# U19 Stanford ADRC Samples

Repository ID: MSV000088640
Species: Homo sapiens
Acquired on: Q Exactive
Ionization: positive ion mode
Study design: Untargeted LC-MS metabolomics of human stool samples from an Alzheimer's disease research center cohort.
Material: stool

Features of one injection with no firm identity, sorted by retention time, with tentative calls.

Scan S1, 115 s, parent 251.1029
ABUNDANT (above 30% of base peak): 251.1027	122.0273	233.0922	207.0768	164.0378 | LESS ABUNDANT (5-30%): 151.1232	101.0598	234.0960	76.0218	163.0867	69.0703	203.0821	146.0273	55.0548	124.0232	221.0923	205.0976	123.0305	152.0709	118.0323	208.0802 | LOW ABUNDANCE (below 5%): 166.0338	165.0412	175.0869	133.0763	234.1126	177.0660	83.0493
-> Composition C12H15N2O4+; not identified further.
Assigned peaks: 251.1027 precursor; 233.0922 C12H13N2O3+ (H2O lost); 221.0923 C11H13N2O3+ (CH2O lost); 207.0768 C10H11N2O3+ (C2H4O lost); 205.0976 C11H13N2O2+ (CH2O2 lost); 203.0821 C11H11N2O2+ (CH4O2 lost); 175.0869 C10H11N2O+ (C2H4O3 lost); 163.0867 C9H11N2O+ (C3H4O3 lost); 152.0709 C8H10NO2+ (C4H5NO2 lost); 151.1232 C9H15N2+ (C3O4 lost); 133.0763 C8H9N2+ (C4H6O4 lost); 101.0598 C5H9O2+ (C7H6N2O2 lost); 69.0703 C5H9+ (C7H6N2O4 lost); 55.0548 C4H7+ (C8H8N2O4 lost)

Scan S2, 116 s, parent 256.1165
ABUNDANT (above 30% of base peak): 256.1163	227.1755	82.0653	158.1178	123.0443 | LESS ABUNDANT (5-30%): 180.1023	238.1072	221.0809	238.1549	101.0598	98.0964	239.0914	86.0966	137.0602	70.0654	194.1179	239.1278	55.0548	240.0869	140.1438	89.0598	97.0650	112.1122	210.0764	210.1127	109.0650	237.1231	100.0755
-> Tentative composition C10H19NNaO5+. A better scan would help confirm this.
Assigned peaks: 256.1163 precursor; 180.1023 C10H14NO2+ (H5NaO3 lost); 158.1178 C8H16NO2+ (C2H3NaO3 lost); 137.0602 C8H9O2+ (C2H10NNaO3 lost); 123.0443 C7H7O2+ (C3H12NNaO3 lost); 112.1122 C7H14N+ (C3H5NaO5 lost); 109.0650 C7H9O+ (C3H10NNaO4 lost); 101.0598 C5H9O2+ (C5H10NNaO3 lost); 100.0755 C5H10NO+ (C5H9NaO4 lost); 98.0964 C6H12N+ (C4H7NaO5 lost); 97.0650 C6H9O+ (C4H10NNaO4 lost); 89.0598 C4H9O2+ (C6H10NNaO3 lost); 86.0966 C5H12N+ (C5H7NaO5 lost); 82.0653 C5H8N+ (C5H11NaO5 lost); 70.0654 C4H8N+ (C6H11NaO5 lost); 55.0548 C4H7+
Ranked candidates for C10H19NO5 [M+Na]+: Hopantenic acid, CC(C)(CO)C(O)C(=O)NCCCC(=O)O: 19%; none of these: 81%

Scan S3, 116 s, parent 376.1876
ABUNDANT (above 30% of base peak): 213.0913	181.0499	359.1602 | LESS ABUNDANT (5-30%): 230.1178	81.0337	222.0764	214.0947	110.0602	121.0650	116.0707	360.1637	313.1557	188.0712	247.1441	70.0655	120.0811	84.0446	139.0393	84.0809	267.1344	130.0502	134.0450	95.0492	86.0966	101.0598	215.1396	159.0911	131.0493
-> Likely NCc1cc(COc2ccc(CCNC(=O)CCC(N)C(=O)O)cc2)co1 (C19H25N3O5, [M+H]+). Likely class: Carboxylic acids and derivatives.
Assigned peaks: 359.1602 C19H23N2O5+ (NH3 lost); 313.1557 C18H21N2O3+ (CH5NO2 lost); 267.1344 C13H19N2O4+ (piece *Oc1ccc(CCNC(=O)CCC(N)C(=O)O)cc1); 247.1441 C14H19N2O2+ (piece *NCCc1ccc(OCc2coc(CN)c2)cc1); 230.1178 C14H16NO2+ (piece *CCc1ccc(OCc2coc(CN)c2)cc1); 222.0764 C11H12NO4+ (C8H14N2O lost); 215.1396 C10H19N2O3+ (C9H7NO2 lost); 213.0913 C14H13O2+ (C5H13N3O3 lost); 188.0712 C11H10NO2+ (C8H16N2O3 lost); 181.0499 C9H9O4+ (C10H17N3O lost); 159.0911 C10H11N2+; 139.0393 C7H7O3+; 134.0450 C4H8NO4+; 131.0493 C9H7O+; 130.0502 C5H8NO3+ (piece *C(=O)CCC(N)C(=O)O); 121.0650 C8H9O+; 120.0811 C8H10N+; 116.0707 C5H10NO2+; 110.0602 C6H8NO+ (piece *Cc1coc(CN)c1); 101.0598 C5H9O2+; 95.0492 C6H7O+; 86.0966 C5H12N+; 84.0809 C5H10N+; 84.0446 C4H6NO+; 81.0337 C5H5O+; 70.0655 C4H8N+
Ranked candidates for C19H25N3O5 [M+H]+: NCc1cc(COc2ccc(CCNC(=O)CCC(N)C(=O)O)cc2)co1: 71%; none of these: 29%

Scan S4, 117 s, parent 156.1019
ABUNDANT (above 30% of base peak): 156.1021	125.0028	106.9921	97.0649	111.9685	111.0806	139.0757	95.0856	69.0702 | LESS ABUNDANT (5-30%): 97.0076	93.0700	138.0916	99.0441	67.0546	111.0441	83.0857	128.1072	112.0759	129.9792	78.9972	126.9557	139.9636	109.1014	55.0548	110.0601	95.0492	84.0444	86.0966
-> C8H14NO2+; most likely C8H13NO2 as [M+H]+. No structure assigned.
Assigned peaks: 156.1021 precursor; 139.0757 C8H11O2+ (NH3 lost); 138.0916 C8H12NO+ (H2O lost); 128.1072 C7H14NO+ (CO lost); 112.0759 C6H10NO+ (C2H4O lost); 111.0806 C7H11O+ (CH3NO lost); 111.0441 C6H7O2+ (C2H7N lost); 110.0601 C6H8NO+ (C2H6O lost); 99.0441 C5H7O2+ (C3H7N lost); 97.0649 C6H9O+ (C2H5NO lost); 95.0856 C7H11+ (CH3NO2 lost); 95.0492 C6H7O+ (C2H7NO lost); 93.0700 C7H9+ (CH5NO2 lost); 86.0966 C5H12N+ (C3H2O2 lost); 84.0444 C4H6NO+ (C4H8O lost); 83.0857 C6H11+ (C2H3NO2 lost); 69.0702 C5H9+ (C3H5NO2 lost); 67.0546 C5H7+ (C3H7NO2 lost); 55.0548 C4H7+ (C4H7NO2 lost)

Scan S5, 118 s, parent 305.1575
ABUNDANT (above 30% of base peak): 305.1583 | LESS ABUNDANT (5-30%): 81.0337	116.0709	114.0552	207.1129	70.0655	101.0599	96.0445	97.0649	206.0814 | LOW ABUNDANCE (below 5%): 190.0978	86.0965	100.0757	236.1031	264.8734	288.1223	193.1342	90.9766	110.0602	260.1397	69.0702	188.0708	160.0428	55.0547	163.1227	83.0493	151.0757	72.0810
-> By mass alone: 163.1227 C10H15N2+, 116.0709 C5H10NO2+, 114.0552 C5H8NO2+, 110.0602 C6H8NO+, 101.0599 C5H9O2+, 100.0757 C5H10NO+, 97.0649 C6H9O+, 96.0445 C5H6NO+, 86.0965 C5H12N+, 83.0493 C5H7O+, 81.0337 C5H5O+, 72.0810 C4H10N+, 70.0655 C4H8N+, 69.0702 C5H9+, 55.0547 C4H7+. Commonly read as 86.0965 (leucine or isoleucine immonium), 70.0655 (proline immonium), though other structures fit. Formula: undetermined. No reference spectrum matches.

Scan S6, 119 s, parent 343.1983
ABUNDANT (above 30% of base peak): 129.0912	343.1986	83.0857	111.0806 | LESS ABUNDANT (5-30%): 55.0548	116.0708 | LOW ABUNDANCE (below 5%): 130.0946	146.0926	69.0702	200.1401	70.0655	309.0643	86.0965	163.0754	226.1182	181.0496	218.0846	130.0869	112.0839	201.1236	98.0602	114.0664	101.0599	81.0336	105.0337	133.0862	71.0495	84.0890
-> Tentative composition C15H27N4O5+. A better scan would help confirm this.
Assigned peaks: 343.1986 precursor; 146.0926 C5H12N3O2+ (C10H15NO3 lost); 129.0912 C7H13O2+; 116.0708 C5H10NO2+; 111.0806 C7H11O+; 83.0857 C6H11+; 69.0702 C5H9+; 55.0548 C4H7+

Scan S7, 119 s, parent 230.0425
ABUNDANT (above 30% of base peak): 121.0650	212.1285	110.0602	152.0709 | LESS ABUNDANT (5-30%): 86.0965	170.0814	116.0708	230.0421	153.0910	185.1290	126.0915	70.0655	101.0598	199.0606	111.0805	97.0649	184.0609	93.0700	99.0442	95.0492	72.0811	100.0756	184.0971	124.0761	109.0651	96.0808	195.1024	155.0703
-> Composition C10H9NNaO4+; not identified further. This ion alone may not settle the call.

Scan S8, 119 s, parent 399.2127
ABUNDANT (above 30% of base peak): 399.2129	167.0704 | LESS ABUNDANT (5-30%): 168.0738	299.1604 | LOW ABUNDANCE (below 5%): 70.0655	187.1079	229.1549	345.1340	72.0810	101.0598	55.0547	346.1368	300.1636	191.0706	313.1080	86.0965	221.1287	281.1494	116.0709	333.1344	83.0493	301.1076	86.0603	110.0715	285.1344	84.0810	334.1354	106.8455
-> By mass alone: 70.0655 C4H8N+. Formula candidates: C19H31N2O7+ 0.45. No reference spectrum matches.

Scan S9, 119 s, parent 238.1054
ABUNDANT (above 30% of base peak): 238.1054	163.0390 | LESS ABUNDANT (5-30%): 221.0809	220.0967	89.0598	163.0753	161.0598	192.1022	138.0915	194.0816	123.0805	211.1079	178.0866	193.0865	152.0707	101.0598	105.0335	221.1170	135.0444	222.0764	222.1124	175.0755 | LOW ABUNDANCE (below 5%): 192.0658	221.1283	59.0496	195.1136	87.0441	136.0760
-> Composition C10H17NNaO4+; not identified further. This ion alone may not settle the call.

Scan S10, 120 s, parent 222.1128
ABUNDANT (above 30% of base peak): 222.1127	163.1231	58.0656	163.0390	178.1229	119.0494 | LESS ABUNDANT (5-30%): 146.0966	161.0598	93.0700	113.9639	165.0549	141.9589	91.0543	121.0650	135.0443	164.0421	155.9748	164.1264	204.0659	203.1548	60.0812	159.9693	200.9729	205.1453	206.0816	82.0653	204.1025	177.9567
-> Tentative composition C12H16NO3+.
Assigned peaks: 222.1127 precursor; 206.0816 C11H12NO3+ (CH4 lost); 204.1025 C12H14NO2+ (H2O lost); 178.1229 C11H16NO+ (CO2 lost); 165.0549 C9H9O3+ (C3H7N lost); 163.0390 C9H7O3+ (C3H9N lost); 161.0598 C10H9O2+ (C2H7NO lost); 146.0966 C10H12N+ (C2H4O3 lost); 135.0443 C8H7O2+ (C4H9NO lost); 121.0650 C8H9O+ (C4H7NO2 lost); 119.0494 C8H7O+ (C4H9NO2 lost); 93.0700 C7H9+ (C5H7NO3 lost); 91.0543 C7H7+ (C5H9NO3 lost); 82.0653 C5H8N+ (C7H8O3 lost); 60.0812 C3H10N+ (C9H6O3 lost); 58.0656 C3H8N+ (C9H8O3 lost)

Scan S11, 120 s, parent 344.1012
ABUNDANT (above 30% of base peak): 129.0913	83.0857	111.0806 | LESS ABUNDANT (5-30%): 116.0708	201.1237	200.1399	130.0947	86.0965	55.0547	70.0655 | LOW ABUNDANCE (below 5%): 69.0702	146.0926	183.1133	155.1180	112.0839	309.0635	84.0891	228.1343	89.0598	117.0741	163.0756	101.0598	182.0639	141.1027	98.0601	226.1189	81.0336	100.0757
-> By mass alone: 129.0913 C7H13O2+, 116.0708 C5H10NO2+, 111.0806 C7H11O+, 86.0965 C5H12N+, 83.0857 C6H11+, 70.0655 C4H8N+, 55.0547 C4H7+. Formula candidates: C14H19ClN3O5+ 0.31. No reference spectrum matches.

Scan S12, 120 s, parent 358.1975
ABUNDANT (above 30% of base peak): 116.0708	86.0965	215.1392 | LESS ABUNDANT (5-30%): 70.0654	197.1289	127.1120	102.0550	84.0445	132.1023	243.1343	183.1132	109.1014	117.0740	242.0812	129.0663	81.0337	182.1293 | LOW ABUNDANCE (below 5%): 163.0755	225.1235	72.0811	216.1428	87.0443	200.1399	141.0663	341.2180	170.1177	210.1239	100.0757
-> [M+H]+ of C16H27N3O6; a weak lead is Glu-Ile-Pro, CCC(C)C(NC(=O)C(N)CCC(=O)O)C(=O)N1CCCC1C(=O)O or something close to it. Likely class: Carboxylic acids and derivatives.
Assigned peaks: 243.1343 C11H19N2O4+ (C5H9NO2 lost); 225.1235 C11H17N2O3+ (C5H11NO3 lost); 215.1392 C10H19N2O3+ (C6H9NO3 lost); 197.1289 C10H17N2O2+ (C6H11NO4 lost); 183.1132 C9H15N2O2+ (C7H13NO4 lost); 182.1293 C9H16N3O+ (C7H12O5 lost); 163.0755 C10H11O2+ (C6H17N3O4 lost); 132.1023 C6H14NO2+; 129.0663 C5H9N2O2+; 127.1120 C8H15O+; 116.0708 C5H10NO2+; 109.1014 C8H13+; 102.0550 C4H8NO2+; 86.0965 C5H12N+; 84.0445 C4H6NO+; 81.0337 C5H5O+; 72.0811 C4H10N+; 70.0654 C4H8N+
Ranked candidates for C16H27N3O6 [M+H]+: Glu-Ile-Pro, CCC(C)C(NC(=O)C(N)CCC(=O)O)C(=O)N1CCCC1C(=O)O: 24%; Glu-Leu-Pro, CC(C)CC(NC(=O)C(N)CCC(=O)O)C(=O)N1CCCC1C(=O)O: 11%; none of these: 65%

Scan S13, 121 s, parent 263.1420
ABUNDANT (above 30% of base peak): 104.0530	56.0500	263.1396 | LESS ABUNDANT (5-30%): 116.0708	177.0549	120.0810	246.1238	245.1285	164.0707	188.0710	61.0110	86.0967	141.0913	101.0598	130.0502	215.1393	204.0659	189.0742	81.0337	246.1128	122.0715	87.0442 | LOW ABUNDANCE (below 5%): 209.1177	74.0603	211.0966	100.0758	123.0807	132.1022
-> C11H23N2O3S+; most likely C11H22N2O3S as [M+H]+. No structure assigned. Likely class: Carboxylic acids and derivatives.
Assigned peaks: 263.1396 precursor; 215.1393 C10H19N2O3+ (CH4S lost); 141.0913 C8H13O2+ (C3H10N2OS lost); 132.1022 C6H14NO2+ (C5H9NOS lost); 130.0502 C5H8NO3+ (C6H15NS lost); 123.0807 C8H11O+ (C3H12N2O2S lost); 120.0810 C8H10N+ (C3H13NO3S lost); 116.0708 C5H10NO2+ (C6H13NOS lost); 104.0530 C4H10NS+ (C7H13NO3 lost); 101.0598 C5H9O2+ (C6H14N2OS lost); 100.0758 C5H10NO+ (C6H13NO2S lost); 87.0442 C4H7O2+ (C7H16N2OS lost); 86.0967 C5H12N+ (C6H11NO3S lost); 81.0337 C5H5O+ (C6H18N2O2S lost); 74.0603 C3H8NO+ (C8H15NO2S lost); 61.0110 C2H5S+; 56.0500 C3H6N+
Ranked candidates for C11H22N2O3S [M+H]+: Met-Leu, CSCCC(N)C(=O)NC(CC(C)C)C(=O)O: 20%; methionylisoleucine, CCC(C)C(NC(=O)C(N)CCSC)C(=O)O: 17%; none of these: 63%

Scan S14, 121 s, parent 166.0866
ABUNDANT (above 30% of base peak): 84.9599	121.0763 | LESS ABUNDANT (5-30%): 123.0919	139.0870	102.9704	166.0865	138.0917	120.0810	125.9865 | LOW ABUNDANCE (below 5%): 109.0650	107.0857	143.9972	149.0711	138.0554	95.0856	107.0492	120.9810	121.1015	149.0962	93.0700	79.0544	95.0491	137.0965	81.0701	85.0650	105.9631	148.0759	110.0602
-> Composition C9H12NO2+; not identified further. Some main peaks are unassigned, so the spectrum may be mixed.

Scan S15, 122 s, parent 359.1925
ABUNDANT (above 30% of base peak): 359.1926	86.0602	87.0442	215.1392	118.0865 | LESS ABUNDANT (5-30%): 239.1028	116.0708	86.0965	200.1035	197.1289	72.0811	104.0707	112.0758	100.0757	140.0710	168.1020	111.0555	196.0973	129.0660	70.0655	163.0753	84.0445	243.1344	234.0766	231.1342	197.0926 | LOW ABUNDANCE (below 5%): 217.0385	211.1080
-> Tentative composition C15H27N4O6+. The call may need more than this one scan.
Assigned peaks: 359.1926 precursor; 243.1344 C11H19N2O4+ (C4H8N2O2 lost); 239.1028 C11H15N2O4+ (C4H12N2O2 lost); 234.0766 C12H12NO4+ (C3H15N3O2 lost); 231.1342 C10H19N2O4+ (C5H8N2O2 lost); 215.1392 C10H19N2O3+ (C5H8N2O3 lost); 211.1080 C10H15N2O3+ (C5H12N2O3 lost); 200.1035 C8H14N3O3+ (C7H13NO3 lost); 197.1289 C10H17N2O2+ (C5H10N2O4 lost); 197.0926 C9H13N2O3+ (C6H14N2O3 lost); 196.0973 C10H14NO3+ (C5H13N3O3 lost); 168.1020 C9H14NO2+ (C6H13N3O4 lost); 163.0753 C10H11O2+ (C5H16N4O4 lost); 140.0710 C7H10NO2+; 129.0660 C5H9N2O2+; 118.0865 C5H12NO2+; 116.0708 C5H10NO2+; 112.0758 C6H10NO+; 111.0555 C5H7N2O+; 104.0707 C4H10NO2+; 100.0757 C5H10NO+; 87.0442 C4H7O2+; 86.0965 C5H12N+; 86.0602 C4H8NO+; 84.0445 C4H6NO+; 72.0811 C4H10N+; 70.0655 C4H8N+

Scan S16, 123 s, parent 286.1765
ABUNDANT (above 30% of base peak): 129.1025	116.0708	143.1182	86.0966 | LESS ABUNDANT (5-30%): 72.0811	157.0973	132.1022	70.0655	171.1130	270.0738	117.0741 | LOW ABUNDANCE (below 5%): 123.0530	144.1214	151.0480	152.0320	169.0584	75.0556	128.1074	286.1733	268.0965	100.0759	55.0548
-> [M+H]+ of C13H23N3O4; a weak lead is Gly-Ile-Pro, CCC(C)C(NC(=O)CN)C(=O)N1CCCC1C(=O)O or something close to it. Likely class: Carboxylic acids and derivatives.
Assigned peaks: 286.1733 precursor; 171.1130 C8H15N2O2+ (C5H9NO2 lost); 157.0973 C7H13N2O2+ (C6H11NO2 lost); 143.1182 C7H15N2O+ (C6H9NO3 lost); 132.1022 C6H14NO2+ (C7H10N2O2 lost); 129.1025 C6H13N2O+ (C7H11NO3 lost); 116.0708 C5H10NO2+ (C8H14N2O2 lost); 86.0966 C5H12N+; 72.0811 C4H10N+; 70.0655 C4H8N+
Ranked candidates for C13H23N3O4 [M+H]+: Gly-Ile-Pro, CCC(C)C(NC(=O)CN)C(=O)N1CCCC1C(=O)O: 50%; Gly-Leu-Pro, CC(C)CC(NC(=O)CN)C(=O)N1CCCC1C(=O)O: 7%; none of these: 43%

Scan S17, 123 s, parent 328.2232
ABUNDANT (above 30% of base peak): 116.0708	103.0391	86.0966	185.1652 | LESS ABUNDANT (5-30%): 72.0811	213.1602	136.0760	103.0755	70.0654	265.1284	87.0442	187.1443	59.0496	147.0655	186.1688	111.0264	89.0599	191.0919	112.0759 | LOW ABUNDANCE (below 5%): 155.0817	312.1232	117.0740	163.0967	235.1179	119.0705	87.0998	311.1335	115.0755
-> [M+H]+ of C16H29N3O4; a weak lead is Ile-Val-Pro, CCC(C)C(N)C(=O)NC(C(=O)N1CCCC1C(=O)O)C(C)C or something close to it.
Assigned peaks: 213.1602 C11H21N2O2+ (C5H9NO2 lost); 187.1443 C9H19N2O2+ (C7H11NO2 lost); 185.1652 C10H21N2O+ (C6H9NO3 lost); 163.0967 C7H15O4+ (C9H15N3 lost); 155.0817 C7H11N2O2+ (C9H19NO2 lost); 147.0655 C6H11O4+ (C10H19N3 lost); 136.0760 C8H10NO+ (C8H20N2O3 lost); 116.0708 C5H10NO2+; 112.0759 C6H10NO+; 103.0755 C5H11O2+; 103.0391 C4H7O3+; 87.0442 C4H7O2+; 86.0966 C5H12N+; 72.0811 C4H10N+; 70.0654 C4H8N+; 59.0496 C3H7O+

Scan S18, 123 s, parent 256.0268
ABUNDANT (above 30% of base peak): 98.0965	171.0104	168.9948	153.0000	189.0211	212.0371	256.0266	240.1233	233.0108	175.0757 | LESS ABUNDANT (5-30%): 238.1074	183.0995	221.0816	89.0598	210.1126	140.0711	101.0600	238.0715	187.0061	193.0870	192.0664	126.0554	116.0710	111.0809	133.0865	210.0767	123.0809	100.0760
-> Neutral losses: CO2 to 212.0371. By mass alone: 126.0554 C6H8NO2+. Formula: undetermined. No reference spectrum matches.

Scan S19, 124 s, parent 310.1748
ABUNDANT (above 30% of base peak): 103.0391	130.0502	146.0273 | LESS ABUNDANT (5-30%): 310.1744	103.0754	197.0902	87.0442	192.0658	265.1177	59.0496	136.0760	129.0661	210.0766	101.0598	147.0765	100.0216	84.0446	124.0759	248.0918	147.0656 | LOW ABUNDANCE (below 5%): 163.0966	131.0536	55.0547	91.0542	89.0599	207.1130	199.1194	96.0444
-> Tentative composition C15H24N3O4+. A better scan would help confirm this.
Assigned peaks: 310.1744 precursor; 265.1177 C13H17N2O4+ (C2H7N lost); 210.0766 C10H12NO4+ (C5H12N2 lost); 192.0658 C10H10NO3+ (C5H14N2O lost); 163.0966 C7H15O4+ (C8H9N3 lost); 147.0765 C5H11N2O3+ (C10H13NO lost); 147.0656 C6H11O4+ (C9H13N3 lost); 136.0760 C8H10NO+ (C7H14N2O3 lost); 130.0502 C5H8NO3+ (C10H16N2O lost); 129.0661 C5H9N2O2+ (C10H15NO2 lost); 124.0759 C7H10NO+ (C8H14N2O3 lost); 103.0754 C5H11O2+; 103.0391 C4H7O3+; 101.0598 C5H9O2+; 87.0442 C4H7O2+; 84.0446 C4H6NO+; 59.0496 C3H7O+; 55.0547 C4H7+
